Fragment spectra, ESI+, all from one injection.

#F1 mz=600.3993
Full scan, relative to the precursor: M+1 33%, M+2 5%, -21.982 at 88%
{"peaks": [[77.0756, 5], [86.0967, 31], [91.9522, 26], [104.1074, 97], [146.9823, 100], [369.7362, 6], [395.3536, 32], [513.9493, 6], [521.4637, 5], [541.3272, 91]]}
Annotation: Likely formula C30H60NO7P ([M+Na]+, ion C30H60NNaO7P+). Likely class: Glycerophospholipids. It comes off at 284 s. Collision energy 27.5.
Fragment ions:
86.0967 C5H12N+
104.1074 C5H14NO+
146.9823 C2H5NaO4P+
541.3272 C27H51NaO7P+

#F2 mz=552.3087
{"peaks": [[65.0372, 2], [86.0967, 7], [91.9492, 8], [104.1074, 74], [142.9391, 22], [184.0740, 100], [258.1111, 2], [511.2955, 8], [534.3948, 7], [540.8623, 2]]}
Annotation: Low-mass fragments fit 104.1074 C5H14NO+, 86.0967 C5H12N+. Often a marker: 104.1074 (choline); isomers are possible. No confident formula. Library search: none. The spectrum may be mixed. It comes off at 308 s. Collision energy 27.5.

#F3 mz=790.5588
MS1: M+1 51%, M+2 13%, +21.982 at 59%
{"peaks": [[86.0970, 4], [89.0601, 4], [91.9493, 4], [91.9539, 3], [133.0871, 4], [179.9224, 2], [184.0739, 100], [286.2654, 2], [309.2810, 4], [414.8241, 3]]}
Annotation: Best ion formula, uncertain: C42H81NO10P+. Likely class: Glycerophospholipids. It comes off at 284 s. Collision energy 27.5.
Fragment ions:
86.0970 C5H12N+
184.0739 C5H15NO4P+

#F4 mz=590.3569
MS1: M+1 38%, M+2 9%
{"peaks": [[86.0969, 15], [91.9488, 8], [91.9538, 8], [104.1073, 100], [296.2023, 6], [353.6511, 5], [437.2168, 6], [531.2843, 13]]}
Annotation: Likely the lipid PC O-20:0 (C28H58NO7P, [M+K]+). This ion alone may not settle the call. It comes off at 289 s. Collision energy 27.5.
Fragment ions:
86.0969 C5H12N+
104.1073 C5H14NO+
296.2023 C20H26NO+
531.2843 C25H49KO7P+

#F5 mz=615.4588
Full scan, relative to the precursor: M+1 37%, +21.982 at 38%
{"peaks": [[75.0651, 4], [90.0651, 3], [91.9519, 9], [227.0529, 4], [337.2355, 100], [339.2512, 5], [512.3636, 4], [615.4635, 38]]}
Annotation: Best ion formula, uncertain: C36H64NaO6+. It comes off at 284 s. Collision energy 27.5.
Fragment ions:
227.0529 C8H12NaO6+
337.2355 C18H34NaO4+
339.2512 C18H36NaO4+
615.4635 precursor

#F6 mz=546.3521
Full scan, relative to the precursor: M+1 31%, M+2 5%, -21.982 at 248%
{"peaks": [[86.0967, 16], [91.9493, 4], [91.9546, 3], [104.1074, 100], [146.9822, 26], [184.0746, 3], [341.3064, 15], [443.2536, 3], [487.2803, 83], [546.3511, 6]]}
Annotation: Likely formula C26H54NO7P ([M+Na]+, ion C26H54NNaO7P+). Likely class: Glycerophospholipids. It comes off at 288 s. Collision energy 27.5.
Fragment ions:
86.0967 C5H12N+
104.1074 C5H14NO+
146.9822 C2H5NaO4P+
341.3064 C21H41O3+
487.2803 C23H45NaO7P+
546.3511 precursor

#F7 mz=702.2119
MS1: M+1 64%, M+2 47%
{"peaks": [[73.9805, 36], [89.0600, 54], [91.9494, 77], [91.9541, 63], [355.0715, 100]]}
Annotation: Likely siloxane background ion. A better scan would help confirm this. It comes off at 291 s. Collision energy 27.5.

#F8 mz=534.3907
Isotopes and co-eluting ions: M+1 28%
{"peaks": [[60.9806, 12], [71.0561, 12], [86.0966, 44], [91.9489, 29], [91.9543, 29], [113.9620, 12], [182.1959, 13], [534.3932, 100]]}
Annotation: Best ion formula, uncertain: C28H57NO6P+. This ion alone may not settle the call. It comes off at 292 s. Collision energy 27.5.

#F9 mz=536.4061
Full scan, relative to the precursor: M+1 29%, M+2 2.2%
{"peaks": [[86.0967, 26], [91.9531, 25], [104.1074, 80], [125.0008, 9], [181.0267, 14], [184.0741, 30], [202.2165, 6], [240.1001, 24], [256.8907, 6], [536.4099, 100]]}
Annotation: A weak lead: LPC O-20:1, C28H58NO6P, [M+H]+. It comes off at 314 s. Collision energy 27.5.
Fragment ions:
86.0967 C5H12N+
104.1074 C5H14NO+
125.0008 C2H6O4P+
181.0267 C5H10O5P+
184.0741 C5H15NO4P+
202.2165 C12H28NO+
240.1001 C8H19NO5P+
536.4099 precursor

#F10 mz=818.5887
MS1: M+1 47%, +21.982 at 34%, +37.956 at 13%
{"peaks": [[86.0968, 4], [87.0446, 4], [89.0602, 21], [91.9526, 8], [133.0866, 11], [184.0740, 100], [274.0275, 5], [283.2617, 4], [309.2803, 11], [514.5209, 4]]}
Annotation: Likely the lipid PC 36:2;O2 (C44H84NO10P, [M+H]+). It comes off at 292 s. Collision energy 27.5.
Fragment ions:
87.0446 C4H7O2+
184.0740 C5H15NO4P+
309.2803 C20H37O2+

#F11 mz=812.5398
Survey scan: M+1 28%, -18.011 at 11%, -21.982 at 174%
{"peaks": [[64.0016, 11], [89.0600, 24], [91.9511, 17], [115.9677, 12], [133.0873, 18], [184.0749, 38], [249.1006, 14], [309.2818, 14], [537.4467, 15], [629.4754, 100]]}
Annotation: Likely the lipid PC 34:2;O2 (C42H80NO10P, [M+Na]+). This ion alone may not settle the call. It comes off at 288 s. Collision energy 27.5.
Fragment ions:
309.2818 C20H37O2+

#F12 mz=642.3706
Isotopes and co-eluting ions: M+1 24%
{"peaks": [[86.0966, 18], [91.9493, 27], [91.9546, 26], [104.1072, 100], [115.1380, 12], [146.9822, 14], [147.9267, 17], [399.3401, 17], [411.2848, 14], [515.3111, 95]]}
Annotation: Low-mass fragments fit 104.1072 C5H14NO+, 86.0966 C5H12N+. Often a marker: 104.1072 (choline), 86.0966 (leucine or isoleucine immonium); isomers are possible. No confident formula. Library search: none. It comes off at 292 s. Collision energy 27.5.

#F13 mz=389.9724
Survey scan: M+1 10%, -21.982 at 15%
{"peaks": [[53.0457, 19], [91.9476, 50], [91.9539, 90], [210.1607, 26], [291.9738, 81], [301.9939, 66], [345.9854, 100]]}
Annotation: Likely inorganic or metal-containing ion. It comes off at 312 s. Collision energy 27.5.

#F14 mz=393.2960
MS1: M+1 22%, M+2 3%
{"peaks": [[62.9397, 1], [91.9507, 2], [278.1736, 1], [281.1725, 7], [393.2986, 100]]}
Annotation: Best ion formula, uncertain: C22H42NaO4+. It comes off at 298 s. Collision energy 27.5.
Candidates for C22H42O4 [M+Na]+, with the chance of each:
Di(2-ethylhexyl) adipate, CCCCC(CC)COC(=O)CCCCC(=O)OCC(CC)CCCC, p=0.41
none of these, p=0.59
Fragment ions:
281.1725 C14H26NaO4+
393.2986 precursor

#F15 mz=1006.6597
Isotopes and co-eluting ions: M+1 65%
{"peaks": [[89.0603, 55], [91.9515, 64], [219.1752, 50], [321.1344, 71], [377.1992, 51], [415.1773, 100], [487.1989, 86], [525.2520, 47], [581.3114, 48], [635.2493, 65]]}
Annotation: Low-mass fragments fit 89.0603 C4H9O2+. Often a marker: 89.0603 (polyethylene glycol unit); isomers are possible. No confident formula. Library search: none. It comes off at 303 s. Collision energy 27.5.

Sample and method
Organism or sample type: Mus musculus
Instrument: Thermo Q Exactive Orbitrap
Study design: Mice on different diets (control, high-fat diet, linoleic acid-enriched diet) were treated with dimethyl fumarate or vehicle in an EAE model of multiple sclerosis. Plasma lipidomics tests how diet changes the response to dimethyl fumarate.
Sample: treatment: dimethyl fumarate; medium: control diet; material: blood plasma; diet: ctrl; sample source: Plasma
Study: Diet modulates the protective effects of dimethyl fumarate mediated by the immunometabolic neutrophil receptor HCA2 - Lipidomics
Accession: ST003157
